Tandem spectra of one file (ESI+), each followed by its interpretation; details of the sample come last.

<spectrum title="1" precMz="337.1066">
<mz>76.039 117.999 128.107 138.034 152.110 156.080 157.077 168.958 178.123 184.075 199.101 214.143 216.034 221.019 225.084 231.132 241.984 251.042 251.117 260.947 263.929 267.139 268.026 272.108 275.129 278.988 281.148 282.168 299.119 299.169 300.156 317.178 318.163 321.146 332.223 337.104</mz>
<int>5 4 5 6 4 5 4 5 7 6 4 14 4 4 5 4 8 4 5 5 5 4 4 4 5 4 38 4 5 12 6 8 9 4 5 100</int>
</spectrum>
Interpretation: Best ion formula, uncertain: C18H18NaO5+. Another ion of the same compound would help confirm this. RT 0.6 min.

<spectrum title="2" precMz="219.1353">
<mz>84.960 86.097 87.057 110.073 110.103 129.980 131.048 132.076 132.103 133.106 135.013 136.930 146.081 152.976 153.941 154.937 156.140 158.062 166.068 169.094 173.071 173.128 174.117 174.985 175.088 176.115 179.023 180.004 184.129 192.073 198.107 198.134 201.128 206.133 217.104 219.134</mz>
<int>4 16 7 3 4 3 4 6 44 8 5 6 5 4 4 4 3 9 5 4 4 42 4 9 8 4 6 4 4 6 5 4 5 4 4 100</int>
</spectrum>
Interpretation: [M+H]+ of C9H18N2O4; probably Serylleucine, CC(C)CC(NC(=O)C(N)CO)C(=O)O or a near isomer. Class: Carboxylic acids and derivatives. Estimated probability 0.75. RT 0.6 min.
Chance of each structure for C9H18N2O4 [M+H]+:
  Serylleucine, CC(C)CC(NC(=O)C(N)CO)C(=O)O (0.43)
  Ser-Ile, CCC(C)C(NC(=O)C(N)CO)C(=O)O (0.04)
  CC(C)CC(NC(=O)C(O)CN)C(=O)O (0.03)
  something else (0.50)
Assigned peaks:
  219.134 precursor
  173.128 C8H17N2O2+ (CH2O2 lost)
  146.081 C6H12NO3+ (C3H7NO lost)
  132.103 C6H14NO2+ (C3H5NO2 lost)
  86.097 C5H12N+ (C4H7NO4 lost)

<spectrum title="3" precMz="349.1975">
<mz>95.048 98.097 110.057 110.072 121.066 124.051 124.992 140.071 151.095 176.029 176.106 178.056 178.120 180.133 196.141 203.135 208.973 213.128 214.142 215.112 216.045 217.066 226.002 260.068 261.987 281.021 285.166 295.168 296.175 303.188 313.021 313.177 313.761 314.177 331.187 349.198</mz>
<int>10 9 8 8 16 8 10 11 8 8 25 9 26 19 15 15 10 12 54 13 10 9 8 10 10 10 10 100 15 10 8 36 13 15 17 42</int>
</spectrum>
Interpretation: Best ion formula, uncertain: C18H30NaO5+. The call may need more than this one scan. Estimated probability 0.52. RT 0.6 min.
Assigned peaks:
  349.198 precursor
  331.187 C18H28NaO4+ (H2O lost)
  285.166 C13H26NaO5+ (C5H4 lost)
  213.128 C15H17O+ (C3H13NaO4 lost)
  121.066 C8H9O+
  95.048 C4H8NaO+

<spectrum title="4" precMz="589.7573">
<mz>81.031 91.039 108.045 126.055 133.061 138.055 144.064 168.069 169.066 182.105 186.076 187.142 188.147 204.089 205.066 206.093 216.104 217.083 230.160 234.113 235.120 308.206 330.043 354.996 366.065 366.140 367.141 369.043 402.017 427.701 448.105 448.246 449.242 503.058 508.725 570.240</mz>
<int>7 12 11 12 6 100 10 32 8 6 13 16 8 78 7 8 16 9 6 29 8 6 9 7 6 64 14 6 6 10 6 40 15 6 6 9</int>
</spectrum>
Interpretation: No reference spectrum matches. No formula scored well. Precursor loses C6H10O5 to 427.701. Low-mass fragments fit 91.039 C3H7O3+. RT 0.6 min.

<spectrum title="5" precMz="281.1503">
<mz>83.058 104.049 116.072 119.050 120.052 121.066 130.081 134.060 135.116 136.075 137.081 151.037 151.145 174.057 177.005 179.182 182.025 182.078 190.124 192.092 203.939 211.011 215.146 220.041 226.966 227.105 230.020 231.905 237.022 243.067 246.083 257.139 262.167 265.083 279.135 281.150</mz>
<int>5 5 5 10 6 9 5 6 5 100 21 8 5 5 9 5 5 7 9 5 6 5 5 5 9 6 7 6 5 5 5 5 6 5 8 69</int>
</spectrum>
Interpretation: C14H21N2O4+; most likely C14H20N2O4 as [M+H]+. No structure assigned. Estimated probability 0.83. RT 0.7 min.
Chance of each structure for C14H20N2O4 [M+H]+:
  Tyrosyl-Valine, CC(C)C(NC(=O)C(N)Cc1ccc(O)cc1)C(=O)O (0.07)
  CCCC(NC(=O)C(N)Cc1ccc(O)cc1)C(=O)O (in silico) (0.04)
  something else (0.89)
Assigned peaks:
  281.150 precursor
  136.075 C8H10NO+ (C6H11NO3 lost)
  134.060 C8H8NO+ (C6H13NO3 lost)
  119.050 C8H7O+ (C6H14N2O3 lost)
  116.072 C5H10NO2+ (C9H11NO2 lost)
  104.049 C7H6N+ (C7H15NO4 lost)

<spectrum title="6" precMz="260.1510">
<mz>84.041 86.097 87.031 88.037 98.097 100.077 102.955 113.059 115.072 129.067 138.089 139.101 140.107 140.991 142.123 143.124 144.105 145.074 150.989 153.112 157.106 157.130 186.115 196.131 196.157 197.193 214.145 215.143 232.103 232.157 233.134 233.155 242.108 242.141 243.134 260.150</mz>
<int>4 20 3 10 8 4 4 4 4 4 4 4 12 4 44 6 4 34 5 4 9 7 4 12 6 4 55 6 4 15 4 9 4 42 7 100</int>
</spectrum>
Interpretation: Best ion formula, uncertain: C12H22NO5+. Class: Carboxylic acids and derivatives. Estimated probability 0.61. RT 0.6 min.
Assigned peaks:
  260.150 precursor
  214.145 C11H20NO3+ (CH2O2 lost)
  142.123 C8H16NO+ (C4H6O4 lost)
  140.107 C8H14NO+ (C4H8O4 lost)
  113.059 C6H9O2+ (C6H13NO3 lost)
  98.097 C6H12N+ (C6H10O5 lost)
  86.097 C5H12N+ (C7H10O5 lost)

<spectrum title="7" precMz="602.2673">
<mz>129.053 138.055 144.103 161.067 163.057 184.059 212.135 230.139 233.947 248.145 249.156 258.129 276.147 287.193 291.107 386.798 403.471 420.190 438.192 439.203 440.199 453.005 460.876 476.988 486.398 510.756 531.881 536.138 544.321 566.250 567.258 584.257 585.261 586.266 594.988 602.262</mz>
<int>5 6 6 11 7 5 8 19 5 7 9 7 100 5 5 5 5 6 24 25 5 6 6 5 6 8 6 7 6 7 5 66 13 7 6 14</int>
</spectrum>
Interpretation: The ion is C24H44NO16+. This scan alone may not settle the call. RT 0.7 min.

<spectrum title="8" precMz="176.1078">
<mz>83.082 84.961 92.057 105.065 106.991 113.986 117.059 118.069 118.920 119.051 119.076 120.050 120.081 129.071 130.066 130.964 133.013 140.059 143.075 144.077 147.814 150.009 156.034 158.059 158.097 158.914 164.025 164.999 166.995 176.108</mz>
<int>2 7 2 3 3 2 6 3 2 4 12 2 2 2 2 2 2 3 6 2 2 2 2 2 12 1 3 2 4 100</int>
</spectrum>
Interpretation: Best ion formula, uncertain: C11H14NO+. RT 0.7 min.

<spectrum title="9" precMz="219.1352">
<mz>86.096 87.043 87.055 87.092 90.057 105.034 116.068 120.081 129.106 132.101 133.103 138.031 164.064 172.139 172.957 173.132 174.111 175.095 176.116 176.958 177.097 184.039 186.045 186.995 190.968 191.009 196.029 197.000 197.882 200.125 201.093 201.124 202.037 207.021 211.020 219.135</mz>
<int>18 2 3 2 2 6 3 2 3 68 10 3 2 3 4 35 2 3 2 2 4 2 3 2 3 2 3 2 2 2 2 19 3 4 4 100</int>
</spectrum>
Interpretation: [M+H]+ of C9H18N2O4; a weak lead is Serylleucine, CC(C)CC(NC(=O)C(N)CO)C(=O)O or something close to it. Class: Carboxylic acids and derivatives. This scan alone may not settle the call. Estimated probability 0.54. RT 0.6 min.
Chance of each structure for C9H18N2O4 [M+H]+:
  Serylleucine, CC(C)CC(NC(=O)C(N)CO)C(=O)O (0.54)
  Ser-Ile, CCC(C)C(NC(=O)C(N)CO)C(=O)O (0.07)
  something else (0.39)
Assigned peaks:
  219.135 precursor
  201.124 C9H17N2O3+ (H2O lost)
  132.101 C6H14NO2+ (C3H5NO2 lost)
  105.034 C7H5O+ (C2H14N2O3 lost)
  86.096 C5H12N+ (C4H7NO4 lost)

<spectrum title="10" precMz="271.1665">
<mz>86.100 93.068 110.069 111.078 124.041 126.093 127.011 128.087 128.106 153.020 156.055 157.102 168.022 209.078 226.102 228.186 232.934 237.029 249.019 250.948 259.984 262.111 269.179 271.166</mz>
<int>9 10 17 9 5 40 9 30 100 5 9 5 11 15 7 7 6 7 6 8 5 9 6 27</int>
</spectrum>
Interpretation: C13H23N2O4+; most likely C13H22N2O4 as [M+H]+. No structure assigned. This scan alone may not settle the call. Estimated probability 0.75. RT 0.7 min.
Assigned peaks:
  271.166 precursor
  157.102 C12H13+ (CH10N2O4 lost)
  128.106 C7H14NO+ (C6H9NO3 lost)
  126.093 C7H12NO+ (C6H11NO3 lost)

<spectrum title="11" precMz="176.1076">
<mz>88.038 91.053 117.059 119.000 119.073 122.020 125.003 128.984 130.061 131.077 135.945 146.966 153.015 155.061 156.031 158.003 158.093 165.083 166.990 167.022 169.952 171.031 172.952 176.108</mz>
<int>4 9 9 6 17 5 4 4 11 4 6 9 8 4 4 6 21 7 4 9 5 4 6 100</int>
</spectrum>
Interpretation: C11H14NO+; most likely C11H13NO as [M+H]+. No structure assigned. RT 0.7 min.

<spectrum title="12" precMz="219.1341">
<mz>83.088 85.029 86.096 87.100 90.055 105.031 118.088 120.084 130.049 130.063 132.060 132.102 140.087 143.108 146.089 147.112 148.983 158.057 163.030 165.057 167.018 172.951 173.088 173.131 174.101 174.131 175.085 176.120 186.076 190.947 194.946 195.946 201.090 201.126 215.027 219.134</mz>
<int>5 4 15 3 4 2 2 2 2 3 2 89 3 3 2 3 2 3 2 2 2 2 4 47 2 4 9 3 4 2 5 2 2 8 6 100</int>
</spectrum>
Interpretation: [M+H]+ of C9H18N2O4; a weak lead is Serylleucine, CC(C)CC(NC(=O)C(N)CO)C(=O)O or something close to it. Class: Carboxylic acids and derivatives. Estimated probability 0.55. RT 0.6 min.
Chance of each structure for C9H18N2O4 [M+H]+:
  Serylleucine, CC(C)CC(NC(=O)C(N)CO)C(=O)O (0.55)
  Ser-Ile, CCC(C)C(NC(=O)C(N)CO)C(=O)O (0.07)
  something else (0.38)
Assigned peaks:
  219.134 precursor
  132.102 C6H14NO2+ (C3H5NO2 lost)
  90.055 C3H8NO2+ (C6H11NO2 lost)
  86.096 C5H12N+ (C4H7NO4 lost)
  85.029 C4H5O2+ (C5H14N2O2 lost)

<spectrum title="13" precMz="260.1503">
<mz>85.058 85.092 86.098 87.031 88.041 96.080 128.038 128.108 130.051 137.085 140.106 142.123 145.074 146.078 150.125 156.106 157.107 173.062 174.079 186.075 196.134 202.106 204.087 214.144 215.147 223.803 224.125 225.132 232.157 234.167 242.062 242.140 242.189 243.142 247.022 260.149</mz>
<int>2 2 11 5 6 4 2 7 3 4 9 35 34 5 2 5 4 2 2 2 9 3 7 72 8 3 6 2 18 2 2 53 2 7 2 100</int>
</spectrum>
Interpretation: Best ion formula, uncertain: C12H22NO5+. Estimated probability 0.73. RT 0.5 min.
Assigned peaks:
  260.149 precursor
  242.140 C12H20NO4+ (H2O lost)
  214.144 C11H20NO3+ (CH2O2 lost)
  204.087 C8H14NO5+ (C4H8 lost)
  196.134 C11H18NO2+ (CH2O2 + H2O lost)
  142.123 C8H16NO+ (C4H6O4 lost)
  140.106 C8H14NO+ (C4H8O4 lost)
  128.108 C7H14NO+ (C5H8O4 lost)
  96.080 C6H10N+ (C6H12O5 lost)
  88.041 C3H6NO2+ (C9H16O3 lost)
  86.098 C5H12N+ (C7H10O5 lost)

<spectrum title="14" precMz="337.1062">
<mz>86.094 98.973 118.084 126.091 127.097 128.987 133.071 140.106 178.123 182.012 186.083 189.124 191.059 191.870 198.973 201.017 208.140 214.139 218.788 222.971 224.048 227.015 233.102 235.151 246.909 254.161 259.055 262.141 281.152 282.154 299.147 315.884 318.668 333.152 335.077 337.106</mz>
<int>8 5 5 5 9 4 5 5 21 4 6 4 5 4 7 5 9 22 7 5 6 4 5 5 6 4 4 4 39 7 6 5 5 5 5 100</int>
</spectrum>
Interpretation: The ion is C18H18NaO5+. Another ion of the same compound would help confirm this. RT 0.6 min.

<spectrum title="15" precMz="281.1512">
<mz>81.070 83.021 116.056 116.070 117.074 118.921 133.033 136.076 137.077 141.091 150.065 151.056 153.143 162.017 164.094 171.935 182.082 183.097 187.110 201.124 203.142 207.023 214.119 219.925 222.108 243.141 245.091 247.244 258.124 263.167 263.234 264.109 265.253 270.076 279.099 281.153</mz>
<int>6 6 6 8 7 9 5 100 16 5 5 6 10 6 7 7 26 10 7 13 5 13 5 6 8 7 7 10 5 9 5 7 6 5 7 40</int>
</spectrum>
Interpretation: [M+H]+ of C14H20N2O4; a weak lead is Tyrosyl-Valine, CC(C)C(NC(=O)C(N)Cc1ccc(O)cc1)C(=O)O or something close to it. Class: Carboxylic acids and derivatives. This scan alone may not settle the call. Estimated probability 0.53. RT 0.7 min.
Chance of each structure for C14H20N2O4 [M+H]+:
  Tyrosyl-Valine, CC(C)C(NC(=O)C(N)Cc1ccc(O)cc1)C(=O)O (0.17)
  Val-Tyr, CC(C)C(N)C(=O)NC(Cc1ccc(O)cc1)C(=O)O (0.05)
  something else (0.78)
Assigned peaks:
  281.153 precursor
  201.124 C9H17N2O3+ (C5H4O lost)
  187.110 C13H15O+ (CH6N2O3 lost)
  182.082 C9H12NO3+ (C5H9NO lost)
  141.091 C8H13O2+ (C6H8N2O2 lost)
  136.076 C8H10NO+ (C6H11NO3 lost)
  116.070 C5H10NO2+ (C9H11NO2 lost)
  81.070 C6H9+

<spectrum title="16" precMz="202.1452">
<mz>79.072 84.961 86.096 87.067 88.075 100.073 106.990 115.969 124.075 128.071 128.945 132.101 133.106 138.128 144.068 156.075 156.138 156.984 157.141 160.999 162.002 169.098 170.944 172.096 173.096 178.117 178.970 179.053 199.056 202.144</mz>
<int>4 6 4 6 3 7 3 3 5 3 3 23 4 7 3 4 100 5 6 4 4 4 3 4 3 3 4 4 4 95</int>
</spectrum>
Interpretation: C10H20NO3+; most likely C10H19NO3 as [M+H]+. No structure assigned. Class: Carboxylic acids and derivatives. Estimated probability 0.81. RT 0.6 min.
Assigned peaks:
  202.144 precursor
  156.138 C9H18NO+ (CH2O2 lost)
  138.128 C9H16N+ (CH2O2 + H2O lost)
  132.101 C6H14NO2+ (C4H6O lost)
  124.075 C7H10NO+ (C3H10O2 lost)
  86.096 C5H12N+ (C5H8O3 lost)

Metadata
Species: Homo sapiens
Acquired on: impact
Preparation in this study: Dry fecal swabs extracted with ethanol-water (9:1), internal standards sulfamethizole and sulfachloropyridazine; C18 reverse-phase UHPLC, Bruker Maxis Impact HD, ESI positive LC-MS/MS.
Sample: method: C18 reverse phase, ESI positive, Maxis Impact HD; clinical group: healthy; extract: ethanol-water (9:1); material: feces; time: day 2
Project: Malawi Legume Study
